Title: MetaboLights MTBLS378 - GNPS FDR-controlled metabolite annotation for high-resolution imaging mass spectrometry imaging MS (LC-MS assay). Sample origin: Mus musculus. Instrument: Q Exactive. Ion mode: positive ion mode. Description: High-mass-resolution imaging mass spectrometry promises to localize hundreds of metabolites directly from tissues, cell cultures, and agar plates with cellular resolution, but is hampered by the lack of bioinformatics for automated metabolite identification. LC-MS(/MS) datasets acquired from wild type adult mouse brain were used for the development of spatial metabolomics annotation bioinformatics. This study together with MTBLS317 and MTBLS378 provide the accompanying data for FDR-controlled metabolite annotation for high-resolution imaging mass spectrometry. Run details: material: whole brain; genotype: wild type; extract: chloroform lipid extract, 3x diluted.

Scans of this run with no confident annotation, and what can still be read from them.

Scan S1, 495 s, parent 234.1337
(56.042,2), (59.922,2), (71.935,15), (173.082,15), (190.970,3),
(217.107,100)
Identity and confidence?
Best ion formula, uncertain: C10H20NO5+. Confidence 0.52.
Possible structures for C10H16O5 [M+NH4]+ (probability): Lactone G (AA-DEG), O=C1CCCCC(=O)OCCOCCO1, p=20%; none of these, p=80%
Peak formulas, by exact mass: 173.082 C8H13O4+ (loss of C2H7NO); 217.107 C10H17O5+ (loss of NH3)

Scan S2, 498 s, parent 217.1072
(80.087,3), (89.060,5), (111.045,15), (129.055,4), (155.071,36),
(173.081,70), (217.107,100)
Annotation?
Composition C10H17O5+; not identified further. A better scan would help confirm this. Confidence 0.97.
Peak formulas, by exact mass: 89.060 C4H9O2+; 111.045 C6H7O2+; 129.055 C6H9O3+ (loss of C4H8O2); 155.071 C8H11O3+ (loss of C2H6O2); 173.081 C8H13O4+ (loss of C2H4O); 217.107 precursor

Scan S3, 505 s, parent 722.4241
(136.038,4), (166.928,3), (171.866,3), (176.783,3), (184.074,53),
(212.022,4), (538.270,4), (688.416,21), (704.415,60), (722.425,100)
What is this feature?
Mass differences fit H2O to 704.415. Candidate ion formulas, none certain: C34H64N3O11S+, score 0.10.

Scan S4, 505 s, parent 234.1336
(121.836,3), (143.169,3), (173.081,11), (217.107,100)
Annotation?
Best ion formula, uncertain: C10H20NO5+. Confidence 0.74.
Possible structures for C10H16O5 [M+NH4]+ (probability): Lactone G (AA-DEG), O=C1CCCCC(=O)OCCOCCO1, p=29%; none of these, p=71%
Peak formulas, by exact mass: 173.081 C8H13O4+ (loss of C2H7NO); 217.107 C10H17O5+ (loss of NH3)

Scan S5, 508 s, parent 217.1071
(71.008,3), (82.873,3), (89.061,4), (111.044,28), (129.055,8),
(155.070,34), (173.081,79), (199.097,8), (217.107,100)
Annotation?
[M+H]+ of C10H16O5; a weak lead is Lactone G (AA-DEG), O=C1CCCCC(=O)OCCOCCO1 or something close to it. Confidence 0.64.
Possible structures (probability): Lactone G (AA-DEG), O=C1CCCCC(=O)OCCOCCO1 as [M+H]+, p=32%; bis(2-hydroxyethyl) hexanedioate, O=C(CCCCC(=O)OCCO)OCCO as [M+H-H2O]+, p=7%; 6-[2-(2-hydroxyethoxy)ethoxy]-6-oxohexanoic acid, O=C(O)CCCCC(=O)OCCOCCO as [M+H-H2O]+, p=6%; none of these, p=55%
Peak formulas, by exact mass: 89.061 C4H9O2+; 111.044 C6H7O2+; 129.055 C6H9O3+ (loss of C4H8O2); 155.070 C8H11O3+ (loss of C2H6O2); 173.081 C8H13O4+ (loss of C2H4O); 199.097 C10H15O4+ (loss of H2O); 217.107 precursor

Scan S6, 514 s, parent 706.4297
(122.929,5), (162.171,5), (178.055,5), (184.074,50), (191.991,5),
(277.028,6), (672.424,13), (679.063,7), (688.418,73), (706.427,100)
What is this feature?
Best ion formula, uncertain: C35H65NO11P+.
Peak formulas, by exact mass: 184.074 C5H15NO4P+; 191.991 CH7NO8P+; 688.418 C35H63NO10P+ (loss of H2O); 706.427 precursor

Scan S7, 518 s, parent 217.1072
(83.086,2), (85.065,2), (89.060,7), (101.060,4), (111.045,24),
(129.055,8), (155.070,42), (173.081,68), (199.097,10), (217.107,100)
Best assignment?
Tentatively Lactone G (AA-DEG), O=C1CCCCC(=O)OCCOCCO1 (C10H16O5, [M+H]+). A better scan would help confirm this. Confidence 0.58.
Possible structures for C10H16O5 [M+H]+ (probability): Lactone G (AA-DEG), O=C1CCCCC(=O)OCCOCCO1, p=58%; none of these, p=42%
Peak formulas, by exact mass: 89.060 C4H9O2+; 101.060 C5H9O2+; 111.045 C6H7O2+; 129.055 C6H9O3+ (loss of C4H8O2); 155.070 C8H11O3+ (loss of C2H6O2); 173.081 C8H13O4+ (loss of C2H4O); 199.097 C10H15O4+ (loss of H2O); 217.107 precursor

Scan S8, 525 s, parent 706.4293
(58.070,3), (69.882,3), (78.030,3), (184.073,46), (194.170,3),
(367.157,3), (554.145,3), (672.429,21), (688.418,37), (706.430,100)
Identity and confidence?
Best ion formula, uncertain: C35H65NO11P+.
Peak formulas, by exact mass: 184.073 C5H15NO4P+; 688.418 C35H63NO10P+ (loss of H2O); 706.430 precursor

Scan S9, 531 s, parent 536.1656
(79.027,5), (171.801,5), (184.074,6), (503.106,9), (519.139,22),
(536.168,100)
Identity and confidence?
Reads as siloxane background ion. A better scan would help confirm this. Confidence 0.93.

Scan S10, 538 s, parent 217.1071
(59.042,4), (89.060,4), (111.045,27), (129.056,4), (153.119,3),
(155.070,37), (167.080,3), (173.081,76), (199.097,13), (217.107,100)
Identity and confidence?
[M+H]+ of C10H16O5; a weak lead is Lactone G (AA-DEG), O=C1CCCCC(=O)OCCOCCO1 or something close to it. Confidence 0.64.
Possible structures (probability): Lactone G (AA-DEG), O=C1CCCCC(=O)OCCOCCO1 as [M+H]+, p=32%; bis(2-hydroxyethyl) hexanedioate, O=C(CCCCC(=O)OCCO)OCCO as [M+H-H2O]+, p=7%; 6-[2-(2-hydroxyethoxy)ethoxy]-6-oxohexanoic acid, O=C(O)CCCCC(=O)OCCOCCO as [M+H-H2O]+, p=6%; none of these, p=55%
Peak formulas, by exact mass: 89.060 C4H9O2+; 111.045 C6H7O2+; 129.056 C6H9O3+ (loss of C4H8O2); 155.070 C8H11O3+ (loss of C2H6O2); 173.081 C8H13O4+ (loss of C2H4O); 199.097 C10H15O4+ (loss of H2O); 217.107 precursor

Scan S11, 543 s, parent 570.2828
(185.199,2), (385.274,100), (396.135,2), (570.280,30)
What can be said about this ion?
Best ion formula, uncertain: C28H45NO9P+. Confidence 0.74.

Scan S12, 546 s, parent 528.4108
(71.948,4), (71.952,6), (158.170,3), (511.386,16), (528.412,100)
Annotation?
[M+NH4]+ of C26H54O9; a weak lead is CCCCCCCCCCOCCOCCOCCOCCOCCOCCOCCOCCO or something close to it. Likely class: Organooxygen compounds. A better scan would help confirm this. Confidence 0.66.
Possible structures for C26H54O9 [M+NH4]+ (probability): CCCCCCCCCCOCCOCCOCCOCCOCCOCCOCCOCCO, p=66%; none of these, p=34%
Peak formulas, by exact mass: 511.386 C26H55O9+ (loss of NH3); 528.412 precursor

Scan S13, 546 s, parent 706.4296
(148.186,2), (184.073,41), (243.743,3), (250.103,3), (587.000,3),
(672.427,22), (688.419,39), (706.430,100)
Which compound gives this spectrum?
Best ion formula, uncertain: C35H65NO11P+.
Peak formulas, by exact mass: 184.073 C5H15NO4P+; 688.419 C35H63NO10P+ (loss of H2O); 706.430 precursor

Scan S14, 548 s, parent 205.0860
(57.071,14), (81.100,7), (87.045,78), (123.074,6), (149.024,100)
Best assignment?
[M+H-H2O]+ of C12H14O4; probably Monobutyl phthalate, CCCCOC(=O)c1ccccc1C(=O)O or a near isomer. Confidence 0.80.
Possible structures for C12H14O4 [M+H-H2O]+ (probability): Monobutyl phthalate, CCCCOC(=O)c1ccccc1C(=O)O, p=37%; none of these, p=63%
Peak formulas, by exact mass: 57.071 C4H9+; 87.045 C4H7O2+; 149.024 C8H5O3+ (loss of C4H8)

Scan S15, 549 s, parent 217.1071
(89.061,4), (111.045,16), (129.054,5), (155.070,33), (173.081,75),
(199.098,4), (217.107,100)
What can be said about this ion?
[M+H]+ of C10H16O5; a weak lead is Lactone G (AA-DEG), O=C1CCCCC(=O)OCCOCCO1 or something close to it. Confidence 0.64.
Possible structures (probability): Lactone G (AA-DEG), O=C1CCCCC(=O)OCCOCCO1 as [M+H]+, p=32%; bis(2-hydroxyethyl) hexanedioate, O=C(CCCCC(=O)OCCO)OCCO as [M+H-H2O]+, p=7%; 6-[2-(2-hydroxyethoxy)ethoxy]-6-oxohexanoic acid, O=C(O)CCCCC(=O)OCCOCCO as [M+H-H2O]+, p=6%; none of these, p=55%
Peak formulas, by exact mass: 89.061 C4H9O2+; 111.045 C6H7O2+; 129.054 C6H9O3+ (loss of C4H8O2); 155.070 C8H11O3+ (loss of C2H6O2); 173.081 C8H13O4+ (loss of C2H4O); 199.098 C10H15O4+ (loss of H2O); 217.107 precursor

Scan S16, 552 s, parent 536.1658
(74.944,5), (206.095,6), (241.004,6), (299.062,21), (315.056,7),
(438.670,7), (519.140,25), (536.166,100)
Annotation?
Reads as siloxane background ion. A better scan would help confirm this. Confidence 0.93.

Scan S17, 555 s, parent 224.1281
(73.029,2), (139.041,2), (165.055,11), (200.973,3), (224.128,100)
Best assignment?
Best ion formula, uncertain: C12H18NO3+. Confidence 0.65.
Peak formulas, by exact mass: 73.029 C3H5O2+; 165.055 C9H9O3+ (loss of C3H9N); 224.128 precursor

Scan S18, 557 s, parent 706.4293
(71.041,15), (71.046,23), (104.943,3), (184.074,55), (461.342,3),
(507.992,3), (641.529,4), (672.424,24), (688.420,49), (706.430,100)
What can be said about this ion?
Best ion formula, uncertain: C35H65NO11P+.
Peak formulas, by exact mass: 184.074 C5H15NO4P+; 688.420 C35H63NO10P+ (loss of H2O); 706.430 precursor

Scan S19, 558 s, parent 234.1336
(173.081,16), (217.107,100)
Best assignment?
Best ion formula, uncertain: C10H20NO5+. Confidence 0.61.
Possible structures for C10H16O5 [M+NH4]+ (probability): Lactone G (AA-DEG), O=C1CCCCC(=O)OCCOCCO1, p=29%; none of these, p=71%
Peak formulas, by exact mass: 173.081 C8H13O4+ (loss of C2H7NO); 217.107 C10H17O5+ (loss of NH3)

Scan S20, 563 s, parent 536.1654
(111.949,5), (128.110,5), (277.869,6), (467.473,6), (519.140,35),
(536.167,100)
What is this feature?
Reads as siloxane background ion. A better scan would help confirm this. Confidence 0.93.

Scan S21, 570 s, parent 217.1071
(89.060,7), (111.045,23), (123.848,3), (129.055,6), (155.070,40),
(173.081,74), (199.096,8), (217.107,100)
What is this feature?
[M+H]+ of C10H16O5; a weak lead is Lactone G (AA-DEG), O=C1CCCCC(=O)OCCOCCO1 or something close to it. Confidence 0.64.
Possible structures (probability): Lactone G (AA-DEG), O=C1CCCCC(=O)OCCOCCO1 as [M+H]+, p=32%; bis(2-hydroxyethyl) hexanedioate, O=C(CCCCC(=O)OCCO)OCCO as [M+H-H2O]+, p=7%; 6-[2-(2-hydroxyethoxy)ethoxy]-6-oxohexanoic acid, O=C(O)CCCCC(=O)OCCOCCO as [M+H-H2O]+, p=6%; none of these, p=55%
Peak formulas, by exact mass: 89.060 C4H9O2+; 111.045 C6H7O2+; 129.055 C6H9O3+ (loss of C4H8O2); 155.070 C8H11O3+ (loss of C2H6O2); 173.081 C8H13O4+ (loss of C2H4O); 199.096 C10H15O4+ (loss of H2O); 217.107 precursor

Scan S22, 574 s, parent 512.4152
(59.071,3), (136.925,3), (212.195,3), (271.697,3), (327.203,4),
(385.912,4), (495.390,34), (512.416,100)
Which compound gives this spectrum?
[M+NH4]+ of C26H54O8; a weak lead is Dodecylheptaglycol, CCCCCCCCCCCCOCCOCCOCCOCCOCCOCCOCCO or something close to it. Likely class: Organooxygen compounds. A better scan would help confirm this. Confidence 0.55.
Possible structures for C26H54O8 [M+NH4]+ (probability): Dodecylheptaglycol, CCCCCCCCCCCCOCCOCCOCCOCCOCCOCCOCCO, p=55%; none of these, p=45%
Peak formulas, by exact mass: 327.203 C14H31O8+; 495.390 C26H55O8+ (loss of NH3); 512.416 precursor

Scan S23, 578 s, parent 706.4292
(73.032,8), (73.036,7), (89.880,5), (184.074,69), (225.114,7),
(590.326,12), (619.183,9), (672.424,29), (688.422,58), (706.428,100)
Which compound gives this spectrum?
Best ion formula, uncertain: C35H65NO11P+.
Peak formulas, by exact mass: 184.074 C5H15NO4P+; 225.114 C12H17O4+; 590.326 C32H49NO7P+; 688.422 C35H63NO10P+ (loss of H2O); 706.428 precursor

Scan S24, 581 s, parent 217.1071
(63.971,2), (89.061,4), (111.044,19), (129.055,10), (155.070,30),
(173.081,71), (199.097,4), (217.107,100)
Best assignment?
[M+H]+ of C10H16O5; a weak lead is Lactone G (AA-DEG), O=C1CCCCC(=O)OCCOCCO1 or something close to it. Confidence 0.64.
Possible structures (probability): Lactone G (AA-DEG), O=C1CCCCC(=O)OCCOCCO1 as [M+H]+, p=32%; bis(2-hydroxyethyl) hexanedioate, O=C(CCCCC(=O)OCCO)OCCO as [M+H-H2O]+, p=7%; 6-[2-(2-hydroxyethoxy)ethoxy]-6-oxohexanoic acid, O=C(O)CCCCC(=O)OCCOCCO as [M+H-H2O]+, p=6%; none of these, p=55%
Peak formulas, by exact mass: 89.061 C4H9O2+; 111.044 C6H7O2+; 129.055 C6H9O3+ (loss of C4H8O2); 155.070 C8H11O3+ (loss of C2H6O2); 173.081 C8H13O4+ (loss of C2H4O); 199.097 C10H15O4+ (loss of H2O); 217.107 precursor

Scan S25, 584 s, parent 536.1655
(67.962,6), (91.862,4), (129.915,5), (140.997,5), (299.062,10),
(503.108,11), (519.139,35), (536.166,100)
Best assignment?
Reads as siloxane background ion. A better scan would help confirm this. Confidence 0.93.

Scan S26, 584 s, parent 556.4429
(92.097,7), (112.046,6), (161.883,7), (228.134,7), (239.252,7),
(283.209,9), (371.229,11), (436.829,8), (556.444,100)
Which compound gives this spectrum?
Composition C28H62NO9+; not identified further. A better scan would help confirm this.

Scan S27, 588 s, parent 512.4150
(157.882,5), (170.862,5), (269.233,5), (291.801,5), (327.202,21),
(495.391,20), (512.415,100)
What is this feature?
Best ion formula, uncertain: C26H58NO8+. Likely class: Organooxygen compounds. A better scan would help confirm this. Confidence 0.80.
Peak formulas, by exact mass: 327.202 C14H31O8+; 495.391 C26H55O8+ (loss of NH3); 512.415 precursor

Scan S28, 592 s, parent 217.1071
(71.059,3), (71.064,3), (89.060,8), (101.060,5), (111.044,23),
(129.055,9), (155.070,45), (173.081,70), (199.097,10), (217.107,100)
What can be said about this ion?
Tentatively Lactone G (AA-DEG), O=C1CCCCC(=O)OCCOCCO1 (C10H16O5, [M+H]+). A better scan would help confirm this. Confidence 0.57.
Possible structures for C10H16O5 [M+H]+ (probability): Lactone G (AA-DEG), O=C1CCCCC(=O)OCCOCCO1, p=57%; none of these, p=43%
Peak formulas, by exact mass: 89.060 C4H9O2+; 101.060 C5H9O2+; 111.044 C6H7O2+; 129.055 C6H9O3+ (loss of C4H8O2); 155.070 C8H11O3+ (loss of C2H6O2); 173.081 C8H13O4+ (loss of C2H4O); 199.097 C10H15O4+ (loss of H2O); 217.107 precursor

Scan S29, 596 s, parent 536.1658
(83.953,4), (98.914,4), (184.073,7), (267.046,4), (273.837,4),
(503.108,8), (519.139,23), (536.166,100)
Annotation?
Reads as siloxane background ion. A better scan would help confirm this. Confidence 0.93.

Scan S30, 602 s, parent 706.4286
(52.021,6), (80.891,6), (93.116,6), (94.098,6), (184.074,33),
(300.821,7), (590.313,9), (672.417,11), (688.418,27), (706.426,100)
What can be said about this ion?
Best ion formula, uncertain: C35H65NO11P+.
Peak formulas, by exact mass: 184.074 C5H15NO4P+; 590.313 C28H49NO10P+; 688.418 C35H63NO10P+ (loss of H2O); 706.426 precursor

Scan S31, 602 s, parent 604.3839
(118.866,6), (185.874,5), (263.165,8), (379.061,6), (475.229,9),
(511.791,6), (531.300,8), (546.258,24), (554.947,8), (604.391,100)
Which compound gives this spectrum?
Composition C34H54NO8+; not identified further. A better scan would help confirm this.

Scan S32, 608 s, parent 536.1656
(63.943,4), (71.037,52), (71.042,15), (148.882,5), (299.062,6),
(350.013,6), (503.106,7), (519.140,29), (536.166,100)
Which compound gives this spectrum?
Reads as siloxane background ion. A better scan would help confirm this. Confidence 0.93.

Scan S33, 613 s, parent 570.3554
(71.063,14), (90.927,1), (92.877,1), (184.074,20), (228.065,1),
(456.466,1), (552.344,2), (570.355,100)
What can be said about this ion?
Best ion formula, uncertain: C30H53NO7P+. Likely class: Glycerophospholipids. Confidence 0.84.
Peak formulas, by exact mass: 184.074 C5H15NO4P+; 552.344 C30H51NO6P+ (loss of H2O); 570.355 precursor

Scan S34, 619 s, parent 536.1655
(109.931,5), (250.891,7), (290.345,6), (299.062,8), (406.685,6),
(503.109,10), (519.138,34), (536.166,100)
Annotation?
Reads as siloxane background ion. A better scan would help confirm this. Confidence 0.93.
